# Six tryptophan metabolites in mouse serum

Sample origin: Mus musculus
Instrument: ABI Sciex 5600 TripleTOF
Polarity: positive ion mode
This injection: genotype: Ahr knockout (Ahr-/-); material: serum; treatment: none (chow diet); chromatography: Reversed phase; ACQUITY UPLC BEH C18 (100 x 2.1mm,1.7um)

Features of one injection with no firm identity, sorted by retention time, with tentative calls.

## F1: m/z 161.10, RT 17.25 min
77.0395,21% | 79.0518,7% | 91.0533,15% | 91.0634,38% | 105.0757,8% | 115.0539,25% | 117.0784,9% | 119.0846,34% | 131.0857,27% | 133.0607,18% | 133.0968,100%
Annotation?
Unassigned.

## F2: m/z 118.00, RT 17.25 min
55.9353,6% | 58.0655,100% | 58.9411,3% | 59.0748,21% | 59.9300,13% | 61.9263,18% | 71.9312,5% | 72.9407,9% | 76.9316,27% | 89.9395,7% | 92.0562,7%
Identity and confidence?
Reads as inorganic or metal-containing ion. A better scan would help confirm this. Confidence 0.78.

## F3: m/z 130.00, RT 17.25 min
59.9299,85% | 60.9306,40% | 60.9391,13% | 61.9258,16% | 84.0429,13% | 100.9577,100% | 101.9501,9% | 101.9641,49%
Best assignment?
Reads as inorganic or metal-containing ion. Confidence 0.80.

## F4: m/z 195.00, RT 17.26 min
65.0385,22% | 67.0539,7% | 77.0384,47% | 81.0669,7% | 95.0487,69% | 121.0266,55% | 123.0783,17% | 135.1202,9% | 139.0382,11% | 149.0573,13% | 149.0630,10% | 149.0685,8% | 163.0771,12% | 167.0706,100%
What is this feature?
Unknown.

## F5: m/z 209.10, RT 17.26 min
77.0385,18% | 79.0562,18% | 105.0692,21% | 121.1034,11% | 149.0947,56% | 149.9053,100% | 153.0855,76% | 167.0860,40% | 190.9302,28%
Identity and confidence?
Reads as inorganic or metal-containing ion. A better scan would help confirm this. Confidence 0.78.

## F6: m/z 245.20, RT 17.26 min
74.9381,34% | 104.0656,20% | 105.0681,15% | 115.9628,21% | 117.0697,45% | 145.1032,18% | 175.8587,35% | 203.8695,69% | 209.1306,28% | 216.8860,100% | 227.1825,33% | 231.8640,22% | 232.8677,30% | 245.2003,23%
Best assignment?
Reads as inorganic or metal-containing ion. A better scan would help confirm this. Confidence 0.78.

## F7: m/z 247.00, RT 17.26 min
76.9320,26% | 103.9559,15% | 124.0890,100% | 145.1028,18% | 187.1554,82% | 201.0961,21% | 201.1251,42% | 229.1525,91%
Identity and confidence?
Reads as inorganic or metal-containing ion. A better scan would help confirm this. Confidence 0.78.

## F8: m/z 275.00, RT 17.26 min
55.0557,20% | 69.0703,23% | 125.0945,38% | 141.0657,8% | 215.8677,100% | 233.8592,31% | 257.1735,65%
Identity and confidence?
Reads as inorganic or metal-containing ion. A better scan would help confirm this. Confidence 0.78.
